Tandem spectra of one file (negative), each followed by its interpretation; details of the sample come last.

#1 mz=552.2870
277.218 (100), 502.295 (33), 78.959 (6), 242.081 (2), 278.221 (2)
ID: A weak lead: LPC 18:3, C26H48NO7P, [M+Cl]-. Energy setting: 27.5.
Peaks: 277.218 C18H29O2-

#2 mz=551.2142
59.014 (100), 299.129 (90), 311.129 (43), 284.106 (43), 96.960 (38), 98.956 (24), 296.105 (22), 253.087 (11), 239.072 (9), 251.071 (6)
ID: C27H35O12-; most likely C25H32O10 as [M+CH3COO]-. No structure assigned. Energy setting: 27.5.
Peaks: 59.014 C2H3O2- | 239.072 C15H11O3- | 251.071 C16H11O3- | 253.087 C16H13O3- | 284.106 C17H16O4-• | 296.105 C18H16O4-• | 299.129 C18H19O4- | 311.129 C19H19O4-

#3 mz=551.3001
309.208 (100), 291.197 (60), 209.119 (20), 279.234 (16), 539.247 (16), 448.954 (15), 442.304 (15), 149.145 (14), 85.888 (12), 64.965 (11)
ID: Formula candidates: C33H43O7-, score 0.27. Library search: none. Energy setting: 27.5.

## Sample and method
Organism listed for the study: Cycas revoluta
Acquired on: Q Exactive
Study: Reference metabolome of Cycas revoluta, several tissues, redundant spectra removed
